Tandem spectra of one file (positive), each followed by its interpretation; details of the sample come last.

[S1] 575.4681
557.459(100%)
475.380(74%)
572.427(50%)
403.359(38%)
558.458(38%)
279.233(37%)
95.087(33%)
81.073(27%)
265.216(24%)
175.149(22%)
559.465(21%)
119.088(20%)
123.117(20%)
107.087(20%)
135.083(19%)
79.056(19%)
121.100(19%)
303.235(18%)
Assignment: Best ion formula, uncertain: C36H63O5+. Estimated probability 0.87. tR 7.3 min.
Peak assignments: 557.459 C36H61O4+ loss of H2O; 475.380 C30H51O4+; 403.359 C27H47O2+; 303.235 C20H31O2+; 279.233 C18H31O2+; 265.216 C17H29O2+; 175.149 C13H19+; 123.117 C9H15+; 107.087 C8H11+; 95.087 C7H11+

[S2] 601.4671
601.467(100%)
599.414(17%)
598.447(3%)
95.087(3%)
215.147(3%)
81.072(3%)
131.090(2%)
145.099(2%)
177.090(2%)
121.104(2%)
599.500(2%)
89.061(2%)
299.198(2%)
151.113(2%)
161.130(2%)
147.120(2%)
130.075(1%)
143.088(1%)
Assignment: Small ions: 151.113 C10H15O+, 89.061 C4H9O2+. No confident formula. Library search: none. tR 7.3 min.

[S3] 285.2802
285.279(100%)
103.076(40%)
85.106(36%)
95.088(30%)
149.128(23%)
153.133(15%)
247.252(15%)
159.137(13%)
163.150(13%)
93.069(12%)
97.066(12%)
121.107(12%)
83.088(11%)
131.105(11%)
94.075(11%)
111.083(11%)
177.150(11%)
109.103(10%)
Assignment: Ion formula C18H37O2+; adduct and structure open. tR 7.4 min.

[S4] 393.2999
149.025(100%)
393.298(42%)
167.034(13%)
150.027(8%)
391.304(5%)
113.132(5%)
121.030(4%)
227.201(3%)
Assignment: Best ion formula, uncertain: C24H41O4+. A better scan would help confirm this. Estimated probability 0.87. tR 7.5 min.
Peak assignments: 393.298 C24H41O4+ precursor; 149.025 C8H5O3+

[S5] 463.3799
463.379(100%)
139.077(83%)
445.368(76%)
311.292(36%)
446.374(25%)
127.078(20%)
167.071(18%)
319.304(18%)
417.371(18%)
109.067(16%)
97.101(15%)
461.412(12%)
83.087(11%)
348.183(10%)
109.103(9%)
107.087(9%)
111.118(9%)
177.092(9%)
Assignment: Best ion formula, uncertain: C29H51O4+. Estimated probability 0.84. tR 7.5 min.
Peak assignments: 463.379 C29H51O4+ precursor; 445.368 C29H49O3+ loss of H2O; 177.092 C11H13O2+; 167.071 C9H11O3+; 139.077 C8H11O2+; 111.118 C8H15+; 107.087 C8H11+

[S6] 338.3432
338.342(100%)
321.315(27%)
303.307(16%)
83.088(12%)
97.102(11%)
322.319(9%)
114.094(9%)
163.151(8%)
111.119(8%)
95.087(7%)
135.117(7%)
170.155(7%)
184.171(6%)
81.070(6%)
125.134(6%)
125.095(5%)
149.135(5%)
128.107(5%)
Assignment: Ion formula C22H44NO+; adduct and structure open. A better scan would help confirm this. tR 7.6 min.

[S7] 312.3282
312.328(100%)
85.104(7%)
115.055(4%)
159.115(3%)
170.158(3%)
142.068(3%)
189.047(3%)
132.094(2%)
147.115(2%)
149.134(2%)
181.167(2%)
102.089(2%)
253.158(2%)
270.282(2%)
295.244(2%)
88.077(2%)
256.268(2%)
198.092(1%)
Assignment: Neutral losses: C3H6 to 270.282. Small ions: 88.077 C4H10NO+. No confident formula. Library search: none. tR 7.6 min.

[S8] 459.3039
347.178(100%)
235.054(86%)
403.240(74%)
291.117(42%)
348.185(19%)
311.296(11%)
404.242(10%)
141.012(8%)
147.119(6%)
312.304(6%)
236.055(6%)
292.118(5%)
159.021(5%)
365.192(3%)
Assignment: Ion C28H44O3P+, likely [M+H]+ of C28H43O3P; structure open. Estimated probability 0.88. tR 7.6 min.
Chance of each structure for C28H43O3P [M+H]+: bis(2,4-ditert-butylphenyl) hydrogen phosphite, CC(C)(C)c1ccc(OP(O)Oc2ccc(C(C)(C)C)cc2C(C)(C)C)c(C(C)(C)C)c1, p=0.49; bis(3,5-ditert-butylphenyl) hydrogen phosphite, CC(C)(C)c1cc(OP(O)Oc2cc(C(C)(C)C)cc(C(C)(C)C)c2)cc(C(C)(C)C)c1, p=0.03; bis(3,4-ditert-butylphenyl) hydrogen phosphite, CC(C)(C)c1ccc(OP(O)Oc2ccc(C(C)(C)C)c(C(C)(C)C)c2)cc1C(C)(C)C, p=0.03; none of these, p=0.45
Peak assignments: 403.240 C24H36O3P+ loss of C4H8; 347.178 C20H28O3P+; 291.117 C16H20O3P+; 235.054 C12H12O3P+; 159.021 C6H8O3P+; 147.119 C11H15+

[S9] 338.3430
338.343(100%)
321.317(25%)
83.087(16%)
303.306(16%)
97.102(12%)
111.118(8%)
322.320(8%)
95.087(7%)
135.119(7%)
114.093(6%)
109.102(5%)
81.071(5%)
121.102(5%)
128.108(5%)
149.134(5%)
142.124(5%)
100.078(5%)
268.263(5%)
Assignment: A weak lead: FA 22:1 amide, C22H43NO, [M+H]+. Estimated probability 0.50. tR 7.6 min.
Peak assignments: 338.343 C22H44NO+ precursor; 321.317 C22H41O+ loss of NH3; 303.306 C22H39+ loss of H2O + NH3; 149.134 C11H17+; 142.124 C8H16NO+; 128.108 C7H14NO+; 121.102 C9H13+; 114.093 C6H12NO+; 111.118 C8H15+; 109.102 C8H13+; 97.102 C7H13+; 95.087 C7H11+; 81.071 C6H9+

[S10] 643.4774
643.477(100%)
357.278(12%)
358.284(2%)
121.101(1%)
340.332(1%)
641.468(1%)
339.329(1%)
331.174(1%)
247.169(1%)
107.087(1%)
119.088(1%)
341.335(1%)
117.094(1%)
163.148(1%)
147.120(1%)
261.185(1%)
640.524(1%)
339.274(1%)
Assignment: Best ion formula, uncertain: C34H68NaO9+. This ion alone may not settle the call. tR 7.6 min.

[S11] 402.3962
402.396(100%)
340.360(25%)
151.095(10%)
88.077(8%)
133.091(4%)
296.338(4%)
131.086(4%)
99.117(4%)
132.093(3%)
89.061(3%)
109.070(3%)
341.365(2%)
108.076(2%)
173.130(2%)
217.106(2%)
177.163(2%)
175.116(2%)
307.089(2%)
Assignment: Best ion formula, uncertain: C24H52NO3+. A better scan would help confirm this. tR 7.6 min.

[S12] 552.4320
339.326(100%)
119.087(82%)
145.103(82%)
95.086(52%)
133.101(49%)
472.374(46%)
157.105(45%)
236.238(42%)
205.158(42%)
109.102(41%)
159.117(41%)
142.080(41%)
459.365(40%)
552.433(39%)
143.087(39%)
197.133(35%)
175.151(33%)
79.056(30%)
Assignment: Small ions: 143.087 C11H11+, 133.101 C10H13+, 119.087 C9H11+, 109.102 C8H13+, 95.086 C7H11+. No confident formula. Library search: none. tR 7.7 min.

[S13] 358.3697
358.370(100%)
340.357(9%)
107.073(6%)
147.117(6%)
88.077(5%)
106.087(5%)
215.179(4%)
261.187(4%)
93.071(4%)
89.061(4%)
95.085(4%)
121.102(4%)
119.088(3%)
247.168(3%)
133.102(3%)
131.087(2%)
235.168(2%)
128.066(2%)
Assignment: Small ions: 147.117 C11H15+, 133.102 C10H13+, 131.087 C10H11+, 121.102 C9H13+, 106.087 C4H12NO2+, 95.085 C7H11+, 93.071 C7H9+, 89.061 C4H9O2+, 88.077 C4H10NO+. No confident formula. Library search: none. tR 7.7 min.

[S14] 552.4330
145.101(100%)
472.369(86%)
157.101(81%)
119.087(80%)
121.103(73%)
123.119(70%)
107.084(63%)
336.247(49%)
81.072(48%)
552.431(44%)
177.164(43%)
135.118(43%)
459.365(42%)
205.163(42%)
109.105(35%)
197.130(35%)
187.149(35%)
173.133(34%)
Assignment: Small ions: 173.133 C13H17+, 157.101 C12H13+, 145.101 C11H13+, 135.118 C10H15+, 119.087 C9H11+. No confident formula. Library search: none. tR 7.8 min.

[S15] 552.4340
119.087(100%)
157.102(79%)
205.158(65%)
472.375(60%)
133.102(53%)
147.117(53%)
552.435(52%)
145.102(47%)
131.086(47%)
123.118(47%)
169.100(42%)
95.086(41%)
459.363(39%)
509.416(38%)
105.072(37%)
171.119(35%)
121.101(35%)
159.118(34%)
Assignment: Small ions: 159.118 C12H15+, 157.102 C12H13+, 147.117 C11H15+, 145.102 C11H13+, 133.102 C10H13+, 131.086 C10H11+, 123.118 C9H15+, 121.101 C9H13+, 119.087 C9H11+, 95.086 C7H11+. No confident formula. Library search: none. tR 7.8 min.

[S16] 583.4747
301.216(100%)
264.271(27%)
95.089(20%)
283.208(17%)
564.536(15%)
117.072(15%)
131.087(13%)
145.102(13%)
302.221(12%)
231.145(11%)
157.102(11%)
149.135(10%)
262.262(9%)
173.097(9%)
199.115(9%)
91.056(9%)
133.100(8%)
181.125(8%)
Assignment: Best ion formula, uncertain: C38H63O4+. Estimated probability 0.82. tR 7.8 min.
Peak assignments: 301.216 C20H29O2+; 283.208 C20H27O+; 173.097 C12H13O+; 157.102 C12H13+; 145.102 C11H13+; 131.087 C10H11+

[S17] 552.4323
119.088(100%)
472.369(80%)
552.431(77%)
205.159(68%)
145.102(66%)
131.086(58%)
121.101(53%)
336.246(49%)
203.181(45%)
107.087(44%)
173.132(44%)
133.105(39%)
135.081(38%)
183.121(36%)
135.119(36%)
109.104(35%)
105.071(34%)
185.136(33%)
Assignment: Small ions: 145.102 C11H13+, 131.086 C10H11+, 107.087 C8H11+, 105.071 C8H9+. No confident formula. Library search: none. tR 7.8 min.

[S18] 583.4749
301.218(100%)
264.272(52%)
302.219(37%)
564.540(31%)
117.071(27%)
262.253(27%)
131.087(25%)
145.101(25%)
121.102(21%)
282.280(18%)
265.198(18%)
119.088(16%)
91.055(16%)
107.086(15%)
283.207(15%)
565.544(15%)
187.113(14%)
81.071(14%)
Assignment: Best ion formula, uncertain: C38H63O4+. Estimated probability 0.82. tR 7.9 min.
Peak assignments: 301.218 C20H29O2+; 283.207 C20H27O+; 265.198 C20H25+; 187.113 C13H15O+; 145.101 C11H13+; 121.102 C9H13+; 117.071 C9H9+; 107.086 C8H11+; 91.055 C7H7+; 81.071 C6H9+

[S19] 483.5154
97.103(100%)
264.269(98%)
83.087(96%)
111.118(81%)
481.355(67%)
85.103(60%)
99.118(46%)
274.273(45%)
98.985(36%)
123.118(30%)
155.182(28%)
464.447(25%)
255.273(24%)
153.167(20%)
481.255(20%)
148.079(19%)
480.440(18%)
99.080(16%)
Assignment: Small ions: 123.118 C9H15+, 111.118 C8H15+, 99.118 C7H15+, 85.103 C6H13+, 83.087 C6H11+. No confident formula. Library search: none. tR 7.9 min.

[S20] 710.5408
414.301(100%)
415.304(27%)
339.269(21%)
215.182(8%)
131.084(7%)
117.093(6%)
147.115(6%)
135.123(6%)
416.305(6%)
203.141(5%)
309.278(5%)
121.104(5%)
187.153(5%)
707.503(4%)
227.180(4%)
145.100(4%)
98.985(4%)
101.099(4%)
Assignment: Ion C44H72NO6+, likely [M+H]+ of C44H71NO6; structure open. Likely class: Steroids and steroid derivatives. A better scan would help confirm this. Estimated probability 0.81. tR 7.9 min.
Chance of each structure for C44H71NO6 [M+H]+: CCCCCC=CCC=CCCCCCCCC(=O)OC1CCC2(C)C(CCC3C2CC(=O)C2(C)C(C(C)CCC(=O)NCC(=O)O)CCC32)C1 (in silico), p=0.13; none of these, p=0.87
Peak assignments: 414.301 C26H40NO3+; 339.269 C24H35O+; 227.180 C17H23+

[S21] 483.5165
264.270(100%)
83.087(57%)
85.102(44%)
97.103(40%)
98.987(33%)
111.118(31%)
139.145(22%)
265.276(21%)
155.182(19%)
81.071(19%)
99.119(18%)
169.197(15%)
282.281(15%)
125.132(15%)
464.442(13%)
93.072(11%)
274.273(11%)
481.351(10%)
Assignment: Small ions: 169.197 C12H25+, 111.118 C8H15+, 85.102 C6H13+, 83.087 C6H11+, 81.071 C6H9+. No confident formula. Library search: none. tR 7.9 min.

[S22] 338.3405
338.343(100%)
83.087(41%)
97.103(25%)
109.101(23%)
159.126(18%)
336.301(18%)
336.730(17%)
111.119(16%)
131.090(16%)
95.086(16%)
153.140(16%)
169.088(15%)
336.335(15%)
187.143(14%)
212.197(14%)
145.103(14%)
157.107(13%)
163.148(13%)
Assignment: Small ions: 109.101 C8H13+, 95.086 C7H11+, 83.087 C6H11+. No confident formula. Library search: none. tR 7.9 min.

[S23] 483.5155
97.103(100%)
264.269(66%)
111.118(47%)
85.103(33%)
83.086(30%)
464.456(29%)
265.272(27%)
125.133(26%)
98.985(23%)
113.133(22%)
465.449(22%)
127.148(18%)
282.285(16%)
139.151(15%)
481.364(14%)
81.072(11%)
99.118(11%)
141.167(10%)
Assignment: Best ion formula, uncertain: C32H67O2+. tR 7.9 min.

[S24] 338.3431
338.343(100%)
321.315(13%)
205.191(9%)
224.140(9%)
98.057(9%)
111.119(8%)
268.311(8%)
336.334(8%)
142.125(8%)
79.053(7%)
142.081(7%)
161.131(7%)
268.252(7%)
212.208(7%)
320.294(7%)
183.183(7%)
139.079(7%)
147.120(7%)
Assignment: No confident formula. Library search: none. tR 7.9 min.

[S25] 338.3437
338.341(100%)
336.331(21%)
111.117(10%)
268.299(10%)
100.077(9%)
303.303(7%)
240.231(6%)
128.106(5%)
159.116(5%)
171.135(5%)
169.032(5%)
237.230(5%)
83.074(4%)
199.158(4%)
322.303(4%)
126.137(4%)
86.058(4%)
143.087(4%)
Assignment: Best ion formula, uncertain: C22H44NO+. This spectrum alone may not be enough to confirm it. tR 7.9 min.

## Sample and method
Organism: Homo sapiens
Instrument: maXis
Preparation in this study: Fecal extracts analysed by untargeted LC-MS/MS on a Bruker maXis qTOF mass spectrometer.
Sample metadata: method: maXis qTOF LC-MS/MS; material: feces; plant types per week: fewer than 5
Data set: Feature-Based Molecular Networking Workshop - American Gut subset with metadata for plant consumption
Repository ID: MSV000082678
